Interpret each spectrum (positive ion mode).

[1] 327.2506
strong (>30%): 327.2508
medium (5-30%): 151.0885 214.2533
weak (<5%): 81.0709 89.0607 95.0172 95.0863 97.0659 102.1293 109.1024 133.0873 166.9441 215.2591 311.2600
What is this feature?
The ion is C17H36NaO4+. This ion alone may not settle the call. RT 399 s.

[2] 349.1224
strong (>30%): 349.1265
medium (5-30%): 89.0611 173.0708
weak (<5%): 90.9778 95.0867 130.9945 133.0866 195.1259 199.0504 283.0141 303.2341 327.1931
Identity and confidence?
Fragments with one fitting formula: 95.0867 C7H11+, 89.0611 C4H9O2+. Ranked ion formulas (unconfirmed): C17H21N2O4S+ 0.43. RT 410 s.

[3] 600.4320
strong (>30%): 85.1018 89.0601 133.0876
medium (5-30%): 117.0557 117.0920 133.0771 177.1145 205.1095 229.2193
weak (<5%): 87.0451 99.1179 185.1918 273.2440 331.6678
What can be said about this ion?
Ion C29H62NO11+, likely [M+NH4]+ of C29H58O11; structure open. A better scan would help confirm this. (p = 0.80). RT 399 s.
Chance of each structure for C29H58O11 [M+NH4]+: CCCCCCCCCCCOCCOCCOCCOCCOCCOCCOCCOCCOCC(=O)O (in silico) 12% | CCCCCCCCCCC(=O)OCCOCCOCCOCCOCCOCCOCCOCCOCCO (in silico) 3% | none of these 85%
Peaks: m/z 85.1018 C6H13+ | m/z 87.0451 C4H7O2+ | m/z 89.0601 C4H9O2+ | m/z 117.0557 C5H9O3+ | m/z 117.0920 C6H13O2+ | m/z 133.0876 C6H13O3+ | m/z 177.1145 C8H17O4+ | m/z 185.1918 C12H25O+ | m/z 205.1095 C9H17O5+ | m/z 229.2193 C14H29O2+

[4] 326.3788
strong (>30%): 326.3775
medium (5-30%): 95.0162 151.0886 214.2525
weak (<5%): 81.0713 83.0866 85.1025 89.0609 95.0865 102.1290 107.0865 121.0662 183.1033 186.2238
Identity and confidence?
Ion formula probably C22H48N+. A better scan would help confirm this. RT 415 s.

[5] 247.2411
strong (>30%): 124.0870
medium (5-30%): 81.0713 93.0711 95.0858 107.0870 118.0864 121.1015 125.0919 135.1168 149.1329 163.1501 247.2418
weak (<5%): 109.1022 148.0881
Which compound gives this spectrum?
The ion is C18H31+. A better scan would help confirm this. Some main peaks are unassigned, so the spectrum may be mixed. RT 413 s.

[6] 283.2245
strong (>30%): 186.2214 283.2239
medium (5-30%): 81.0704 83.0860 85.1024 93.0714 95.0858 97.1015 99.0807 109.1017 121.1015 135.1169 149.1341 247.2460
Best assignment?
Ion formula probably C15H32NaO3+. Likely class: Organooxygen compounds. This ion alone may not settle the call. (p = 0.89). RT 400 s.
Peaks: m/z 81.0704 C6H9+ | m/z 83.0860 C6H11+ | m/z 85.1024 C6H13+ | m/z 93.0714 C7H9+ | m/z 95.0858 C7H11+ | m/z 97.1015 C7H13+ | m/z 99.0807 C6H11O+ | m/z 109.1017 C8H13+ | m/z 121.1015 C9H13+ | m/z 135.1169 C10H15+ | m/z 149.1341 C11H17+ | m/z 283.2239 C15H32NaO3+ (precursor)

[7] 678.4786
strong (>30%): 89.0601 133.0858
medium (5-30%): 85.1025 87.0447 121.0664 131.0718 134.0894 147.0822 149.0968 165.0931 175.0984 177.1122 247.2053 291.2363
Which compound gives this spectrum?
[M+NH4]+ of C35H64O11; a weak lead is CCCCCCCCCc1ccc(OCCOCCOCCOCCOCCOCCOCCOCCOCCOCCO)cc1 or something close to it. Likely class: Phenol ethers. (p = 0.52). RT 398 s.
Chance of each structure for C35H64O11 [M+NH4]+: CCCCCCCCCc1ccc(OCCOCCOCCOCCOCCOCCOCCOCCOCCOCCO)cc1 18% | CCCCCCC(C)(C)c1ccc(OCCOCCOCCOCCOCCOCCOCCOCCOCCOCCO)cc1 14% | CC(C)CC(C)CC(C)c1ccc(OCCOCCOCCOCCOCCOCCOCCOCCOCCOCCO)cc1 6% | none of these 62%
Peaks: m/z 85.1025 C6H13+ | m/z 87.0447 C4H7O2+ | m/z 89.0601 C4H9O2+ | m/z 121.0664 C8H9O+ | m/z 131.0718 C6H11O3+ | m/z 133.0858 C6H13O3+ | m/z 147.0822 C10H11O+ | m/z 149.0968 C10H13O+ | m/z 165.0931 C10H13O2+ | m/z 175.0984 C8H15O4+ | m/z 177.1122 C8H17O4+ | m/z 247.2053 C17H27O+

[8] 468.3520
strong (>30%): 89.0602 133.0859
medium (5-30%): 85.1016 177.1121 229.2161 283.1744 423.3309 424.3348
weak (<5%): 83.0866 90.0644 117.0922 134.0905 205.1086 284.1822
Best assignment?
Ion formula probably C23H50NO8+. This spectrum alone may not be enough to confirm it. (p = 0.55). RT 406 s.
Peaks: m/z 85.1016 C6H13+ | m/z 89.0602 C4H9O2+ | m/z 133.0859 C6H13O3+ | m/z 177.1121 C8H17O4+ | m/z 229.2161 C14H29O2+ | m/z 283.1744 C12H27O7+ | m/z 423.3309 C22H47O7+

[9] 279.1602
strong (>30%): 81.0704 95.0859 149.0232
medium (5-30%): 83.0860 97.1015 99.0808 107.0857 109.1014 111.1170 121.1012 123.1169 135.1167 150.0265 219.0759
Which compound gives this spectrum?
Ion C16H23O4+, likely [M+H]+ of C16H22O4; structure open. Likely class: Benzene and substituted derivatives. (p = 1.00). RT 416 s.
Chance of each structure for C16H22O4 [M+H]+: Dibutyl phthalate, CCCCOC(=O)c1ccccc1C(=O)OCCCC 27% | Diisobutyl phthalate, CC(C)COC(=O)c1ccccc1C(=O)OCC(C)C 11% | Di-tert-butyl phthalate, CC(C)(C)OC(=O)c1ccccc1C(=O)OC(C)(C)C 3% | none of these 59%
Peaks: m/z 81.0704 C6H9+ | m/z 83.0860 C6H11+ | m/z 95.0859 C7H11+ | m/z 97.1015 C7H13+ | m/z 99.0808 C6H11O+ | m/z 107.0857 C8H11+ | m/z 109.1014 C8H13+ | m/z 111.1170 C8H15+ | m/z 121.1012 C9H13+ | m/z 123.1169 C9H15+ | m/z 135.1167 C10H15+ | m/z 149.0232 C8H5O3+

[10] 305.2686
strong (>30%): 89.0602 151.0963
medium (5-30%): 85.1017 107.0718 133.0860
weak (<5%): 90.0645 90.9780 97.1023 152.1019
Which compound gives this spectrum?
[M+H]+ of C17H36O4; a weak lead is 2-[2-(2-undecoxyethoxy)ethoxy]ethanol, CCCCCCCCCCCOCCOCCOCCO or something close to it. Likely class: Organooxygen compounds. (p = 0.63). RT 394 s.
Chance of each structure for C17H36O4 [M+H]+: 2-[2-(2-undecoxyethoxy)ethoxy]ethanol, CCCCCCCCCCCOCCOCCOCCO 63% | 2-[2-[2-(8-methyldecoxy)ethoxy]ethoxy]ethanol, CCC(C)CCCCCCCOCCOCCOCCO 4% | 2-[2-[2-(2-methyldecoxy)ethoxy]ethoxy]ethanol, CCCCCCCCC(C)COCCOCCOCCO 3% | none of these 30%
Peaks: m/z 85.1017 C6H13+ | m/z 107.0718 C4H11O3+ | m/z 151.0963 C6H15O4+

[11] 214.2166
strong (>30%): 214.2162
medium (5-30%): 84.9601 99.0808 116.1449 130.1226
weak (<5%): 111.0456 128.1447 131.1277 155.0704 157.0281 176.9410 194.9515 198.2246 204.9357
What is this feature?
Ion formula probably C13H28NO+. A better scan would help confirm this. (p = 0.89). RT 400 s.
Peaks: m/z 99.0808 C6H11O+ | m/z 116.1449 C7H18N+ | m/z 128.1447 C8H18N+ | m/z 130.1226 C7H16NO+ | m/z 214.2162 C13H28NO+ (precursor)

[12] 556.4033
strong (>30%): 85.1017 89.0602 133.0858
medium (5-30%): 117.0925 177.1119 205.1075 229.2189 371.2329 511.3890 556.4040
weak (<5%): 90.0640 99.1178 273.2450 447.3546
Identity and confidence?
Ion formula probably C27H58NO10+. A better scan would help confirm this. (p = 0.71). RT 401 s.
Chance of each structure for C27H54O10 [M+NH4]+: CCCCCCCCCCCOCCOCCOCCOCCOCCOCCOCCOCC(=O)O 28% | none of these 72%
Peaks: m/z 85.1017 C6H13+ | m/z 89.0602 C4H9O2+ | m/z 117.0925 C6H13O2+ | m/z 133.0858 C6H13O3+ | m/z 177.1119 C8H17O4+ | m/z 205.1075 C9H17O5+ | m/z 229.2189 C14H29O2+ | m/z 273.2450 C16H33O3+ | m/z 371.2329 C16H35O9+ | m/z 511.3890 C26H55O9+ | m/z 556.4040 C27H58NO10+ (precursor)

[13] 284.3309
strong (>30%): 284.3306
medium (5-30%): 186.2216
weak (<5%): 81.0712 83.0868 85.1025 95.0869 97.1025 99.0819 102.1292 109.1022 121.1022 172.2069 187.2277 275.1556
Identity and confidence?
Ion formula probably C19H42N+. (p = 0.77). RT 396 s.
Peaks: m/z 83.0868 C6H11+ | m/z 85.1025 C6H13+ | m/z 97.1025 C7H13+ | m/z 102.1292 C6H16N+ | m/z 172.2069 C11H26N+ | m/z 186.2216 C12H28N+ | m/z 284.3306 C19H42N+ (precursor)

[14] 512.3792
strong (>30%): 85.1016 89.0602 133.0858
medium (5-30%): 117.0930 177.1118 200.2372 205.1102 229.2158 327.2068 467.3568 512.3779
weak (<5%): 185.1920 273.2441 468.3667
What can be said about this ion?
Neutral losses: CH3NO to 467.3568. Fragments with one fitting formula: 117.0930 C6H13O2+, 89.0602 C4H9O2+, 85.1016 C6H13+. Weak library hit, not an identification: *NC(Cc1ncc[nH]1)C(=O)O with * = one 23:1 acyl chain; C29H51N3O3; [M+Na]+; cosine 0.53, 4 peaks. RT 404 s.

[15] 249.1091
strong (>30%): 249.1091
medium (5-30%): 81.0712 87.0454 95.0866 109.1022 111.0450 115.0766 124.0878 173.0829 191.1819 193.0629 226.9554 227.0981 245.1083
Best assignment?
Fragments with one fitting formula: 109.1022 C8H13+, 95.0866 C7H11+, 87.0454 C4H7O2+, 81.0712 C6H9+. RT 405 s.

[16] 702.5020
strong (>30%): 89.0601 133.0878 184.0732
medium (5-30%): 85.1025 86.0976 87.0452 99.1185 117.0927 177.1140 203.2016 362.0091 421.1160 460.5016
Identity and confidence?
Fragments with one fitting formula: 99.1185 C7H15+, 89.0601 C4H9O2+, 87.0452 C4H7O2+, 86.0976 C5H12N+, 85.1025 C6H13+. RT 419 s.

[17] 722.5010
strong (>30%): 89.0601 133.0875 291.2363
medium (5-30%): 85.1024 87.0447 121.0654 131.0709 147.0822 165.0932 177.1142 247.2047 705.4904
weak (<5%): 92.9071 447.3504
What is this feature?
[M+NH4]+ of C37H68O12; a weak lead is CCCCCCCCCc1ccc(OCCOCCOCCOCCOCCOCCOCCOCCOCCOCCOCCO)cc1 or something close to it. Likely class: Phenol ethers. (p = 0.52). RT 400 s.
Chance of each structure for C37H68O12 [M+NH4]+: CCCCCCCCCc1ccc(OCCOCCOCCOCCOCCOCCOCCOCCOCCOCCOCCO)cc1 37% | CCCCCCC(C)(C)c1ccc(OCCOCCOCCOCCOCCOCCOCCOCCOCCOCCOCCO)cc1 11% | CCC(C)CCC(CC)c1ccc(OCCOCCOCCOCCOCCOCCOCCOCCOCCOCCOCCO)cc1 6% | none of these 46%
Peaks: m/z 85.1024 C6H13+ | m/z 87.0447 C4H7O2+ | m/z 89.0601 C4H9O2+ | m/z 121.0654 C8H9O+ | m/z 131.0709 C6H11O3+ | m/z 133.0875 C6H13O3+ | m/z 147.0822 C10H11O+ | m/z 165.0932 C10H13O2+ | m/z 177.1142 C8H17O4+ | m/z 247.2047 C17H27O+

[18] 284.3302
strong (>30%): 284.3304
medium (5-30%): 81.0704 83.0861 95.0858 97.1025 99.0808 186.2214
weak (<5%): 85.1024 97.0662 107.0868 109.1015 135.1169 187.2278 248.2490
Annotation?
The ion is C19H42N+. A better scan would help confirm this. RT 420 s.

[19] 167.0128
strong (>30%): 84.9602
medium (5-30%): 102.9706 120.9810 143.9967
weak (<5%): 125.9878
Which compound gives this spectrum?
Likely inorganic or metal-containing ion. (p = 0.80). RT 406 s.

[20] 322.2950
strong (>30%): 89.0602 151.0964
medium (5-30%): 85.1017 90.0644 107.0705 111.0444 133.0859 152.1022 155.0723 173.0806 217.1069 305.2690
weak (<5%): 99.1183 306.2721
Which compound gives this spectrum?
[M+NH4]+ of C17H36O4; a weak lead is 2-[2-(2-undecoxyethoxy)ethoxy]ethanol, CCCCCCCCCCCOCCOCCOCCO or something close to it. Likely class: Organooxygen compounds. (p = 0.68). RT 394 s.
Chance of each structure for C17H36O4 [M+NH4]+: 2-[2-(2-undecoxyethoxy)ethoxy]ethanol, CCCCCCCCCCCOCCOCCOCCO 68% | 2-[2-[2-(9-methyldecoxy)ethoxy]ethoxy]ethanol, CC(C)CCCCCCCCOCCOCCOCCO 7% | none of these 25%
Peaks: m/z 85.1017 C6H13+ | m/z 107.0705 C4H11O3+ | m/z 151.0964 C6H15O4+ | m/z 305.2690 C17H37O4+

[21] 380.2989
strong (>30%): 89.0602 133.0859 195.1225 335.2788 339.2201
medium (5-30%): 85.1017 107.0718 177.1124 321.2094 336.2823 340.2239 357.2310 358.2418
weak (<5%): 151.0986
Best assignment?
Ion C19H42NO6+, likely [M+NH4]+ of C19H38O6; structure open. Likely class: Carboxylic acids and derivatives. A better scan would help confirm this. (p = 0.91). RT 413 s.
Chance of each structure for C19H38O6 [M+NH4]+: CCCCCCCCCCOCCOCCOCCOCCOC=O (in silico) 17% | none of these 83%
Peaks: m/z 85.1017 C6H13+ | m/z 89.0602 C4H9O2+ | m/z 107.0718 C4H11O3+ | m/z 133.0859 C6H13O3+ | m/z 151.0986 C6H15O4+ | m/z 177.1124 C8H17O4+ | m/z 195.1225 C8H19O5+ | m/z 335.2788 C18H39O5+

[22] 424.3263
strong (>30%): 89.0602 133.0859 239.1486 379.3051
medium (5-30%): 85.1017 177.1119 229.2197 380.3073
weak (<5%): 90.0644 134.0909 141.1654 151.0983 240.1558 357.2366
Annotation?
Ion formula probably C21H46NO7+. (p = 0.58). RT 409 s.
Chance of each structure for C21H42O7 [M+NH4]+: CCCCCCCCCCOCCOCCOCCOCCOCCOC=O (in silico) 13% | none of these 87%
Peaks: m/z 85.1017 C6H13+ | m/z 89.0602 C4H9O2+ | m/z 133.0859 C6H13O3+ | m/z 141.1654 C10H21+ | m/z 151.0983 C6H15O4+ | m/z 177.1119 C8H17O4+ | m/z 239.1486 C10H23O6+ | m/z 379.3051 C20H43O6+

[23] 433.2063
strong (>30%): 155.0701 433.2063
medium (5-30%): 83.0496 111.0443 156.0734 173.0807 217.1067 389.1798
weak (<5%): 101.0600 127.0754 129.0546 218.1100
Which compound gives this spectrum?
Tentatively 1,4,7,14,17,20-hexaoxacyclohexacosane-8,13,21,26-tetrone, O=C1CCCCC(=O)OCCOCCOC(=O)CCCCC(=O)OCCOCCO1 (C20H32O10, [M+H]+). Likely class: Carboxylic acids and derivatives. (p = 0.67). RT 402 s.
Chance of each structure for C20H32O10 [M+H]+: 1,4,7,14,17,20-hexaoxacyclohexacosane-8,13,21,26-tetrone, O=C1CCCCC(=O)OCCOCCOC(=O)CCCCC(=O)OCCOCCO1 67% | none of these 33%
Peaks: m/z 83.0496 C5H7O+ | m/z 111.0443 C6H7O2+ | m/z 127.0754 C7H11O2+ | m/z 129.0546 C6H9O3+ | m/z 155.0701 C8H11O3+ | m/z 173.0807 C8H13O4+ | m/z 217.1067 C10H17O5+ | m/z 389.1798 C18H29O9+ | m/z 433.2063 C20H33O10+ (precursor)

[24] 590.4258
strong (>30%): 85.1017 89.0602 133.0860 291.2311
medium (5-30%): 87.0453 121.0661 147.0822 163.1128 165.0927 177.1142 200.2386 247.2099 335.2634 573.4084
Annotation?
[M+NH4]+ of C31H56O9; a weak lead is CCCCCCCCCc1ccc(OCCOCCOCCOCCOCCOCCOCCOCCO)cc1 or something close to it. Likely class: Phenol ethers. (p = 0.52). RT 404 s.
Chance of each structure for C31H56O9 [M+NH4]+: CCCCCCCCCc1ccc(OCCOCCOCCOCCOCCOCCOCCOCCO)cc1 30% | CCCCCCC(C)(C)c1ccc(OCCOCCOCCOCCOCCOCCOCCOCCO)cc1 20% | none of these 50%
Peaks: m/z 85.1017 C6H13+ | m/z 87.0453 C4H7O2+ | m/z 121.0661 C8H9O+ | m/z 147.0822 C10H11O+ | m/z 163.1128 C11H15O+ | m/z 165.0927 C10H13O2+ | m/z 200.2386 C13H30N+ | m/z 291.2311 C19H31O2+

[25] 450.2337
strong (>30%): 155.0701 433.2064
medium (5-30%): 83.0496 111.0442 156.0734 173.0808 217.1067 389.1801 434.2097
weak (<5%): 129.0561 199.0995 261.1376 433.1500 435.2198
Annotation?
Likely 1,4,7,14,17,20-hexaoxacyclohexacosane-8,13,21,26-tetrone, O=C1CCCCC(=O)OCCOCCOC(=O)CCCCC(=O)OCCOCCO1 (C20H32O10, [M+NH4]+). Likely class: Carboxylic acids and derivatives. (p = 0.74). RT 395 s.
Chance of each structure for C20H32O10 [M+NH4]+: 1,4,7,14,17,20-hexaoxacyclohexacosane-8,13,21,26-tetrone, O=C1CCCCC(=O)OCCOCCOC(=O)CCCCC(=O)OCCOCCO1 74% | none of these 26%
Peaks: m/z 83.0496 C5H7O+ | m/z 111.0442 C6H7O2+ | m/z 155.0701 C8H11O3+ | m/z 173.0808 C8H13O4+ | m/z 217.1067 C10H17O5+ | m/z 389.1801 C18H29O9+ | m/z 433.2064 C20H33O10+

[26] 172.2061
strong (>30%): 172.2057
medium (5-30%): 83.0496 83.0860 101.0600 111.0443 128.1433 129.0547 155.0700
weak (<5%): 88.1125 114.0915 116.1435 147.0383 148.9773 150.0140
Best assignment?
Ion formula probably C11H26N+. This spectrum alone may not be enough to confirm it. RT 408 s.

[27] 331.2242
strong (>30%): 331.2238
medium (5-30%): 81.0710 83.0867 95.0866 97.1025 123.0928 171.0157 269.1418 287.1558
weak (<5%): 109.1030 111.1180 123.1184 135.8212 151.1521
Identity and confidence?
Fragments with one fitting formula: 123.1184 C9H15+, 123.0928 C7H11N2+, 111.1180 C8H15+, 109.1030 C8H13+, 97.1025 C7H13+, 95.0866 C7H11+, 83.0867 C6H11+, 81.0710 C6H9+. RT 412 s.

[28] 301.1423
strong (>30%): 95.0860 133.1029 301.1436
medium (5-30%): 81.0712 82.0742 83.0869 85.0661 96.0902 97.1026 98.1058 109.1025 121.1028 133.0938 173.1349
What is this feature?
Ion C16H22NaO4+, likely [M+Na]+ of C16H22O4; structure open. A better scan would help confirm this. (p = 0.80). RT 415 s.
Peaks: m/z 81.0712 C6H9+ | m/z 83.0869 C6H11+ | m/z 85.0661 C5H9O+ | m/z 95.0860 C7H11+ | m/z 97.1026 C7H13+ | m/z 109.1025 C8H13+ | m/z 121.1028 C9H13+ | m/z 133.1029 C10H13+ | m/z 173.1349 C13H17+ | m/z 301.1436 C16H22NaO4+ (precursor)

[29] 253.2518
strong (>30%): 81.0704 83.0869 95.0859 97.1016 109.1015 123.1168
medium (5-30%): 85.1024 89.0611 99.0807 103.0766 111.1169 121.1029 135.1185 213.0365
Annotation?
Ion formula probably C17H33O+. A better scan would help confirm this. (p = 0.79). RT 422 s.
Peaks: m/z 81.0704 C6H9+ | m/z 83.0869 C6H11+ | m/z 85.1024 C6H13+ | m/z 95.0859 C7H11+ | m/z 97.1016 C7H13+ | m/z 99.0807 C6H11O+ | m/z 109.1015 C8H13+ | m/z 111.1169 C8H15+ | m/z 121.1029 C9H13+ | m/z 123.1168 C9H15+ | m/z 135.1185 C10H15+

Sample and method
Organism or sample type: Homo sapiens
Acquired on: Q Exactive
Preparation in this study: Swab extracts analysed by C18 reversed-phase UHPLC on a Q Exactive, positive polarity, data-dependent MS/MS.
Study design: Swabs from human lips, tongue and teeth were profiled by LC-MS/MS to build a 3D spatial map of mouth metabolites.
Material: mouth swab
Method: C18 RP-UHPLC, Q Exactive, positive mode
Study: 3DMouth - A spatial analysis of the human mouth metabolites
